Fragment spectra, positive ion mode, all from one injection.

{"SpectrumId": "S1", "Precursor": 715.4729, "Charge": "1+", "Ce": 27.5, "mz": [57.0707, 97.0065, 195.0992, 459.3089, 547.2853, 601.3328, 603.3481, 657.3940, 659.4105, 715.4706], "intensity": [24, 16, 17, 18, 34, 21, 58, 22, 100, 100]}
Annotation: Losses from the precursor: C4H8 to 659.4105. By mass alone: 57.0707 C4H9+. RT 694 s.

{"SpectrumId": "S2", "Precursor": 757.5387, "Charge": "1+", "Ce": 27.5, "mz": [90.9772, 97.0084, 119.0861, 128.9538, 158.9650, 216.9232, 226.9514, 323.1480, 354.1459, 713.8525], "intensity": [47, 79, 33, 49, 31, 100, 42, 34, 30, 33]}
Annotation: Ion formula C44H78KO7+; adduct and structure open. This ion alone may not settle the call. Some main peaks are unassigned, so the spectrum may be mixed. RT 679 s.

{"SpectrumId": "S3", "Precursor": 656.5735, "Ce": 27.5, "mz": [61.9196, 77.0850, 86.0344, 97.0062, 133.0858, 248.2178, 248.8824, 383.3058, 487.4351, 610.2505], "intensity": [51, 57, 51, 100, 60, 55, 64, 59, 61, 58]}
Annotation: Best ion formula, uncertain: C39H76NO6+. The selected precursor is its M+2 isotope peak. RT 754 s.

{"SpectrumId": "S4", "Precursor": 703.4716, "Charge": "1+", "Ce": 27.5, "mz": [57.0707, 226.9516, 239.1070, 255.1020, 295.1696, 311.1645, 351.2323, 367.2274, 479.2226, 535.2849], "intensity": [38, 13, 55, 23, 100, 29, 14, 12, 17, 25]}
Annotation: By mass alone: 57.0707 C4H9+. RT 775 s.

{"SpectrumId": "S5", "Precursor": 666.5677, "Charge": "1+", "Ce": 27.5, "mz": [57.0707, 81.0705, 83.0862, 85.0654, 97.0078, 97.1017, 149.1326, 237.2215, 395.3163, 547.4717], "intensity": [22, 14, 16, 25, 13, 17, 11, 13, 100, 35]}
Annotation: Best ion formula, uncertain: C40H76NO6+. RT 782 s.
Fragment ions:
m/z 57.0707 C4H9+
m/z 81.0705 C6H9+
m/z 83.0862 C6H11+
m/z 85.0654 C5H9O+
m/z 97.1017 C7H13+
m/z 149.1326 C11H17+
m/z 237.2215 C16H29O+
m/z 395.3163 C24H43O4+

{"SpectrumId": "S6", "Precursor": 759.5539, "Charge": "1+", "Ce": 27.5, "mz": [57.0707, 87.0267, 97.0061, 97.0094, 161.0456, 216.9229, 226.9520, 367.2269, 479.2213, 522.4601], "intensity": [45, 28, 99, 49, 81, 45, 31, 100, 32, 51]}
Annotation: Best ion formula, uncertain: C44H80KO7+. This ion alone may not settle the call. RT 756 s.

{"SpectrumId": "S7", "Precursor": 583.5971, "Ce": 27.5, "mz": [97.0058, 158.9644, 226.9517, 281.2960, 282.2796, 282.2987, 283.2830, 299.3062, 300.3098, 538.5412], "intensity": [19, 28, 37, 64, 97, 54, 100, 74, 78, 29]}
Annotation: Best ion formula, uncertain: C36H76N3O2+. The selected precursor is its M+1 isotope peak. RT 719 s.

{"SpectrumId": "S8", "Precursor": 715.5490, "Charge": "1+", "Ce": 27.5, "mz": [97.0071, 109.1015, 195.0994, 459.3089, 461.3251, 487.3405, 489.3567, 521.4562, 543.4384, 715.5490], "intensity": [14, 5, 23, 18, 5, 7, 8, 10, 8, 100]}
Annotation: Likely formula C42H76O7 ([M+Na]+, ion C42H76NaO7+). Likely class: Glycerolipids. RT 686 s.
Fragment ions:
m/z 109.1015 C8H13+
m/z 195.0994 C9H16NaO3+
m/z 459.3089 C26H44NaO5+
m/z 461.3251 C26H46NaO5+
m/z 487.3405 C28H48NaO5+
m/z 489.3567 C28H50NaO5+
m/z 521.4562 C31H62NaO4+
m/z 715.5490 precursor

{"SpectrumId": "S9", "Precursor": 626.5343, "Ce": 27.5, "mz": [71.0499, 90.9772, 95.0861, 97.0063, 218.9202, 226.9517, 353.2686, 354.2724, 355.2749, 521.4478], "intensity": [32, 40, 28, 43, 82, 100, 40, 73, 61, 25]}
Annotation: By mass alone: 95.0861 C7H11+, 71.0499 C4H7O+. RT 673 s.

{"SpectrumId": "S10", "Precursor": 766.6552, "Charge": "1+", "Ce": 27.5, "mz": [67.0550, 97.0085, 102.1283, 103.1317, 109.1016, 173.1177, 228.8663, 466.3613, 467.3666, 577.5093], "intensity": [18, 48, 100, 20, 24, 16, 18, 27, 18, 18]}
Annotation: Best ion formula, uncertain: C46H88NO7+. The call may need more than this one scan. RT 759 s.

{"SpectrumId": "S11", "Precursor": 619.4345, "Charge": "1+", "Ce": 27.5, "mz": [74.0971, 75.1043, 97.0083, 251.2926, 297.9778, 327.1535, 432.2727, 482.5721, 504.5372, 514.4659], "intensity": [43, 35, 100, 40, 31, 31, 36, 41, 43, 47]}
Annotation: Best ion formula, uncertain: C35H64KO6+. This ion alone may not settle the call. Some main peaks are unassigned, so the spectrum may be mixed. RT 671 s.

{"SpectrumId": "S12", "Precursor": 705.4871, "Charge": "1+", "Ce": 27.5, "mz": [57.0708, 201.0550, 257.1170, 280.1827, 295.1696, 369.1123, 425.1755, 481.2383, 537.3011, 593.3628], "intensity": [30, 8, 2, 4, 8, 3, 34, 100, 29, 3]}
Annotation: By mass alone: 57.0708 C4H9+. Tentative formulas, best first: C48H65O4+, score 0.30. RT 716 s.

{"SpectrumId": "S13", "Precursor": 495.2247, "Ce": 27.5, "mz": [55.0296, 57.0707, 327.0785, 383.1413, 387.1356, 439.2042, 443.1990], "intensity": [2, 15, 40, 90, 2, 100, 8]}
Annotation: By mass alone: 57.0707 C4H9+. RT 641 s.

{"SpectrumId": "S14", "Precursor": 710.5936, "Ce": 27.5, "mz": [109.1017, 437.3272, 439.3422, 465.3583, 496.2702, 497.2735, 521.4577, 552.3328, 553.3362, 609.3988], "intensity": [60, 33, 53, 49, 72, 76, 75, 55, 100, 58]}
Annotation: Best ion formula, uncertain: C42H80NO7+. Some main peaks are unassigned, so the spectrum may be mixed. The spectrum may be mixed. RT 676 s.

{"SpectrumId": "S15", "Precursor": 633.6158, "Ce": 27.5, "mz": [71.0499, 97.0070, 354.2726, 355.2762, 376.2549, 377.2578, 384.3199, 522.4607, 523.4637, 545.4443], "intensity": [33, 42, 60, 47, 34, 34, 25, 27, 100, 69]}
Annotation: By mass alone: 71.0499 C4H7O+. The spectrum may be mixed. RT 757 s.

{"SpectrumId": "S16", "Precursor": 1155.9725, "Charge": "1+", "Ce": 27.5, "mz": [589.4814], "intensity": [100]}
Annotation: Best ion formula, uncertain: C70H132NaO10+. This ion alone may not settle the call. Some main peaks are unassigned, so the spectrum may be mixed. RT 721 s.

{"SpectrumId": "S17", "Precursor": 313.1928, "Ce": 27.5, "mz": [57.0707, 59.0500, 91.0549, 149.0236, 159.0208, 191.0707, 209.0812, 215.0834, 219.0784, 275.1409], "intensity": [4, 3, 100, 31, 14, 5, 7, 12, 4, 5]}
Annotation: By mass alone: 91.0549 C7H7+. Possible markers: 91.0549 (benzyl or tropylium). Tentative formulas, best first: C17H30O3P+, score 0.37. The spectrum may be mixed. RT 660 s.

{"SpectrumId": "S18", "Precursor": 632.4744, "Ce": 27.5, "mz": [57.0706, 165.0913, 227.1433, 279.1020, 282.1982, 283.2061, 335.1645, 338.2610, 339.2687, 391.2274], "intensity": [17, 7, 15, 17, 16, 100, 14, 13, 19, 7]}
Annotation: Tentative formulas, best first: C34H66NO9+, score 0.72. If C34H66NO9+: assigned ions: 339.2687 C24H35O+, 283.2061 C20H27O+, 227.1433 C16H19O+, 165.0913 C10H13O2+, 57.0706 C4H9+. The spectrum may be mixed. RT 713 s.

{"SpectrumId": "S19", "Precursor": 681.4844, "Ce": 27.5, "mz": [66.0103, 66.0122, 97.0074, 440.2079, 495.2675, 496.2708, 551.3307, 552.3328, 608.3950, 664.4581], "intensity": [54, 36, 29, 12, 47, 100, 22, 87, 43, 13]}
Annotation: Tentative formulas, best first: C41H65N2O6+, score 0.54. If right, neutral C41H61NO6, [M+NH4]+. If C41H65N2O6+: peaks explained: 664.4581 C41H62NO6+, 608.3950 C37H54NO6+, 552.3328 C33H46NO6+, 496.2708 C29H38NO6+, 440.2079 C25H30NO6+. The spectrum may be mixed. RT 751 s.

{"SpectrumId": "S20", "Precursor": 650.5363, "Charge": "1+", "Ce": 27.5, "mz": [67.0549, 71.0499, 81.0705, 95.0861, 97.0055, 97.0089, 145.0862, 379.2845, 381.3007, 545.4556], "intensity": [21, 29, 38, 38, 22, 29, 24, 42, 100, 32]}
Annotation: Likely formula C39H68O6 ([M+NH4]+, ion C39H72NO6+). Likely class: Glycerolipids. RT 694 s.
Fragment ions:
m/z 67.0549 C5H7+
m/z 71.0499 C4H7O+
m/z 81.0705 C6H9+
m/z 95.0861 C7H11+
m/z 145.0862 C7H13O3+
m/z 379.2845 C23H39O4+
m/z 381.3007 C23H41O4+

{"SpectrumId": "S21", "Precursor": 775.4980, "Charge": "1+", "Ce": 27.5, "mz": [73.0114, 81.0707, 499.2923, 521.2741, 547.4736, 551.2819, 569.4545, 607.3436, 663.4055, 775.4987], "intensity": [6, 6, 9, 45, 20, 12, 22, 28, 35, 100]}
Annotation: By mass alone: 81.0707 C6H9+. RT 765 s.

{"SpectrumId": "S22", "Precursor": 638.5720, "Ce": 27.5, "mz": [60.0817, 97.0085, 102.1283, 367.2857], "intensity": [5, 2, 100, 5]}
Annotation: By mass alone: 102.1283 C6H16N+, 60.0817 C3H10N+. Tentative formulas, best first: C39H76NO5+, score 0.95. The spectrum may be mixed. RT 713 s.

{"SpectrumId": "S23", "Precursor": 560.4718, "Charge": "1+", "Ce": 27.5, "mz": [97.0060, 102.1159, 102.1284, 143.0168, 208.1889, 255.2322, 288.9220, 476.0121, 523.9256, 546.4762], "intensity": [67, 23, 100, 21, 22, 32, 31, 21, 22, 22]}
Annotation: By mass alone: 102.1284 C6H16N+. RT 668 s.

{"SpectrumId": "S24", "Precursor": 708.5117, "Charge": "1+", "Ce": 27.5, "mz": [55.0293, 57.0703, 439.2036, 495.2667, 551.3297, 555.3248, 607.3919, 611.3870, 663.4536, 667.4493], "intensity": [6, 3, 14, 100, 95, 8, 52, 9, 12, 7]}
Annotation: By mass alone: 55.0293 C2H3N2+. Tentative formulas, best first: C46H66N3O3+, score 0.10. RT 718 s.

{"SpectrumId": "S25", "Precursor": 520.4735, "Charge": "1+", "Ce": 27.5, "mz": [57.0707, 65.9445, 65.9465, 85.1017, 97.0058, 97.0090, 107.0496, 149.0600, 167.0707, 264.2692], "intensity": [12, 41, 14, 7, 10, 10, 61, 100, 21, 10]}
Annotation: Tentatively hexadecyl 3-(3,5-ditert-butyl-4-hydroxyphenyl)propanoate, CCCCCCCCCCCCCCCCOC(=O)CCc1cc(C(C)(C)C)c(O)c(C(C)(C)C)c1 or a related isomer (C33H58O3, [M+NH4]+). Likely class: Fatty Acyls. RT 684 s.
Candidates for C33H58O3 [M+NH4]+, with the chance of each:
0.34 hexadecyl 3-(3,5-ditert-butyl-4-hydroxyphenyl)propanoate, CCCCCCCCCCCCCCCCOC(=O)CCc1cc(C(C)(C)C)c(O)c(C(C)(C)C)c1
0.05 CCCCCCCCCCCCCCCCCCCCOC(=O)CCc1ccc(O)c(C(C)(C)C)c1 (in silico)
0.04 octadecyl 3-[4-hydroxy-3,5-di(propan-2-yl)phenyl]propanoate, CCCCCCCCCCCCCCCCCCOC(=O)CCc1cc(C(C)C)c(O)c(C(C)C)c1
0.57 something else
Fragment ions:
m/z 57.0707 C4H9+
m/z 85.1017 C6H13+
m/z 107.0496 C7H7O+
m/z 149.0600 C9H9O2+
m/z 167.0707 C9H11O3+
m/z 264.2692 C18H34N+

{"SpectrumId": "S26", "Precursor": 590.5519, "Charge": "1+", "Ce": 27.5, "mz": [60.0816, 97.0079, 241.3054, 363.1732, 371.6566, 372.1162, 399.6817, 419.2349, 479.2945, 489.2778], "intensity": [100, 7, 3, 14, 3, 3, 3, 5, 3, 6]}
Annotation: By mass alone: 60.0816 C3H10N+. Tentative formulas, best first: C38H72NO3+, score 0.50. RT 776 s.

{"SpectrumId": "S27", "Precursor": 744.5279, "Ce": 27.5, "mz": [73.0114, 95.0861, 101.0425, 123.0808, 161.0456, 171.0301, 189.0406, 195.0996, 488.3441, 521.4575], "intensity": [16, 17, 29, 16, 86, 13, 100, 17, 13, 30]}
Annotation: By mass alone: 171.0301 C7H7O5+, 123.0808 C8H11O+, 95.0861 C7H11+. The spectrum may be mixed. RT 771 s.

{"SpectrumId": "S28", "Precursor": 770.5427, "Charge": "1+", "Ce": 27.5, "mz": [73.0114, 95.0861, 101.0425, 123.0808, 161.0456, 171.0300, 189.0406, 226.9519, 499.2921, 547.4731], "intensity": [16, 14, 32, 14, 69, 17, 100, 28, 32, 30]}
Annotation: By mass alone: 171.0300 C7H7O5+, 123.0808 C8H11O+, 95.0861 C7H11+. RT 764 s.

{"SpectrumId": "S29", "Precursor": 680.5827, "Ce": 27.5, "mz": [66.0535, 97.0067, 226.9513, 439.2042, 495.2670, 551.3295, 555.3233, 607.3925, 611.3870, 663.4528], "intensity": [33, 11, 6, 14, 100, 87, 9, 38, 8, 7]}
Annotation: Best ion formula, uncertain: C41H78NO6+. Some main peaks are unassigned, so the spectrum may be mixed. The spectrum may be mixed. RT 770 s.

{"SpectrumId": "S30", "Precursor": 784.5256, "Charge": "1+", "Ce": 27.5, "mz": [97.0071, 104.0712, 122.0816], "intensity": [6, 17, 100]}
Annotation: Likely the lipid PC 33:1 (C41H80NO8P, [M+K]+). This ion alone may not settle the call. RT 641 s.
Fragment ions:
m/z 104.0712 C4H10NO2+
m/z 122.0816 C4H12NO3+

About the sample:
Organism: Homo sapiens
Mass spectrometer: Thermo Q Exactive Orbitrap
Study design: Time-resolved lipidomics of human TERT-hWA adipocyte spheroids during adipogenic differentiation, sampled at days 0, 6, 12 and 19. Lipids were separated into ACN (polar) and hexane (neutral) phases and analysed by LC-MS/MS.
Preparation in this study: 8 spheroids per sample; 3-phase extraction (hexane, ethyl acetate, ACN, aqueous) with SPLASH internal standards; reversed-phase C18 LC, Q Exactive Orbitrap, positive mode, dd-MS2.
Sample: method: hexane phase; reversed phase C18; positive mode; time: day 12; extract: hexane phase; treatment: adipogenic differentiation cocktail; material: Adipocyte spheroids; strain: TERT-hWA
Dataset: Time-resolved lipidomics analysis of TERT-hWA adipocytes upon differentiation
